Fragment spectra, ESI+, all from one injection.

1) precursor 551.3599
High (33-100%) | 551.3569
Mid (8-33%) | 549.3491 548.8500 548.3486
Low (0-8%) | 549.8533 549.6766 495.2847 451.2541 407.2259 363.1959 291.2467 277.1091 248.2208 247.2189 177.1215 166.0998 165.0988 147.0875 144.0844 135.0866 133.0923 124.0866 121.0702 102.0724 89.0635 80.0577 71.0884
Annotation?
Tentative composition C29H52NaO8+. Another ion of the same compound would help confirm this. RT = 420 s

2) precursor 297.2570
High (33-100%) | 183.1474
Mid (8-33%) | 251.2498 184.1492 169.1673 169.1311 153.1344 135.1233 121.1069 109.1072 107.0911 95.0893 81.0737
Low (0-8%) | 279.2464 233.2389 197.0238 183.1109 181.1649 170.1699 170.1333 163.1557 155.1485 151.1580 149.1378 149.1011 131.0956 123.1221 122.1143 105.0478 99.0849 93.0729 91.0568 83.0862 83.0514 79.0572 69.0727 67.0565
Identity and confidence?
Precursor loses CH2O2 to 251.2498. Low-mass fragments fit 83.0862 C6H11+. RT = 423 s

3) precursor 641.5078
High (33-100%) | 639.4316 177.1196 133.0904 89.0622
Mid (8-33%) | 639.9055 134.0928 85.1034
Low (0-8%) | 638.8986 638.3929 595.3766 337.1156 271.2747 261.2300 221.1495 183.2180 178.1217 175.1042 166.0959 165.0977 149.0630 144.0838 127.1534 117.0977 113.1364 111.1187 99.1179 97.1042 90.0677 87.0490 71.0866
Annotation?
Low-mass fragments fit 99.1179 C7H15+, 71.0866 C5H11+. RT = 437 s

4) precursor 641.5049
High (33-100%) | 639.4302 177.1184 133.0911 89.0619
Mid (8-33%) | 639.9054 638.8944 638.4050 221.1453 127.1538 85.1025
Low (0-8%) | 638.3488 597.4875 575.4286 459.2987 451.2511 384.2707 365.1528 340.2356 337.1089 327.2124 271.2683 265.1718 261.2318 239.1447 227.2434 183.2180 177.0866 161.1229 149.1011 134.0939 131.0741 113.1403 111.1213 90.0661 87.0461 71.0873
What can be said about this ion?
Low-mass fragments fit 85.1025 C6H13+, 71.0873 C5H11+. RT = 439 s

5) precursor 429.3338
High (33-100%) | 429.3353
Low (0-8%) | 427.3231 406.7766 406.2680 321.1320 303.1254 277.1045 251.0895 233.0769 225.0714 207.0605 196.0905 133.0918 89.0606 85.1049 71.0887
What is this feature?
Tentative composition C23H45N2O5+. Another ion of the same compound would help confirm this. RT = 441 s

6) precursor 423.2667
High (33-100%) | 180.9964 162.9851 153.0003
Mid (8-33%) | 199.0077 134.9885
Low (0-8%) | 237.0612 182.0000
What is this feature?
Candidate ion formulas, none certain: C23H39N2O3S+, score 0.15. RT = 448 s

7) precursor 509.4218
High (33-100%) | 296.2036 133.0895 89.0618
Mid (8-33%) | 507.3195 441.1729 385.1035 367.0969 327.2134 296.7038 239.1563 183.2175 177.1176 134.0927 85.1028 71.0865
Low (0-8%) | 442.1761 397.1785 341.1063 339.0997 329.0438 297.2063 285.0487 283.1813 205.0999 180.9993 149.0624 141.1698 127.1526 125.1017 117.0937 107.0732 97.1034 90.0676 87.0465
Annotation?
Low-mass fragments fit 85.1028 C6H13+, 71.0865 C5H11+. RT = 454 s

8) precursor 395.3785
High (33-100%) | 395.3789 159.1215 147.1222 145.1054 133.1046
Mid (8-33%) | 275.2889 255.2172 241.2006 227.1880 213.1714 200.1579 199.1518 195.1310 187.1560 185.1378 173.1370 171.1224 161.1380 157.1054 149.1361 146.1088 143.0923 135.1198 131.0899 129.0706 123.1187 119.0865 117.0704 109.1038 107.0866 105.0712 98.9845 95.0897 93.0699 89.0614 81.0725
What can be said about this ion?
Low-mass fragments fit 123.1187 C9H15+, 107.0866 C8H11+, 89.0614 C4H9O2+. RT = 465 s

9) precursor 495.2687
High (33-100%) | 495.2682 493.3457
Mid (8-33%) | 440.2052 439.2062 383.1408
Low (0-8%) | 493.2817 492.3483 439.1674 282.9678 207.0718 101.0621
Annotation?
Tentative composition C30H40O4P+. This scan alone may not settle the call. RT = 481 s

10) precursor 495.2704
High (33-100%) | 495.2690 [C30H40O4P+ precursor] 493.3442 439.2054 [C26H32O4P+ (C4H8 lost)]
Mid (8-33%) | 441.2192 [C26H34O4P+ (C4H6 lost)] 440.2121 385.1548 [C22H26O4P+] 383.1340 101.0618
Low (0-8%) | 493.2723 442.2174 179.1121 105.0375
What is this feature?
Tentative composition C30H40O4P+. This scan alone may not settle the call. Confidence 0.82. RT = 483 s.
Ranked candidates for C30H39O4P [M+H]+: tris(4-tert-butylphenyl) phosphate, CC(C)(C)c1ccc(OP(=O)(Oc2ccc(C(C)(C)C)cc2)Oc2ccc(C(C)(C)C)cc2)cc1, p=29%; tris[4-(2-methylpropyl)phenyl] phosphate, CC(C)Cc1ccc(OP(=O)(Oc2ccc(CC(C)C)cc2)Oc2ccc(CC(C)C)cc2)cc1, p=9%; not listed, p=62%

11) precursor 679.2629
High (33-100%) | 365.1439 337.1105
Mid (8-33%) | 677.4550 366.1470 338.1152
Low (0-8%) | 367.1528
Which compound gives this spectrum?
Candidate ion formulas, none certain: C33H43O15+, score 0.23. RT = 520 s

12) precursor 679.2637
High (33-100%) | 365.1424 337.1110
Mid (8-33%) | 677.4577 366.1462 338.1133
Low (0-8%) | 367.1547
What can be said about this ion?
Candidate ion formulas, none certain: C33H43O15+, score 0.19. RT = 522 s

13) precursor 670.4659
High (33-100%) | 670.4672 [C38H65NNaO7+ precursor]
Low (0-8%) | 668.5217 668.4177 667.5153 667.4144 505.3441 366.1471 365.1442 325.2060 157.1075 117.0909 [C6H13O2+]
Which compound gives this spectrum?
Tentative composition C38H65NNaO7+. Another ion of the same compound would help confirm this. Confidence 0.59. RT = 524 s

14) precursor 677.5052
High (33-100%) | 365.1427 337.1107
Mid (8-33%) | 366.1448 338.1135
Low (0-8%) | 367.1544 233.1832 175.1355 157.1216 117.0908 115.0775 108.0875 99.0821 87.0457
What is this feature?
Tentative composition C37H70N2NaO7+. This scan alone may not settle the call. RT = 536 s

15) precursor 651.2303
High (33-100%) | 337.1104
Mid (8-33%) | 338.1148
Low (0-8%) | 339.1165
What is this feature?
Candidate ion formulas, none certain: C31H39O15+, score 0.23. RT = 540 s

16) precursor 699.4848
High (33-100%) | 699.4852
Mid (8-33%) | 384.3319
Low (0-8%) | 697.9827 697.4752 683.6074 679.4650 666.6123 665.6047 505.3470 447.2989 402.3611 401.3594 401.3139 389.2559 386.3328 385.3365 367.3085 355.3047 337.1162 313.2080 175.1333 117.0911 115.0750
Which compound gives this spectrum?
Tentative composition C38H69NO8P+. The selected precursor is its M+1 isotope peak. RT = 546 s

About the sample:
Species: Homo sapiens
Acquired on: maXis
Preparation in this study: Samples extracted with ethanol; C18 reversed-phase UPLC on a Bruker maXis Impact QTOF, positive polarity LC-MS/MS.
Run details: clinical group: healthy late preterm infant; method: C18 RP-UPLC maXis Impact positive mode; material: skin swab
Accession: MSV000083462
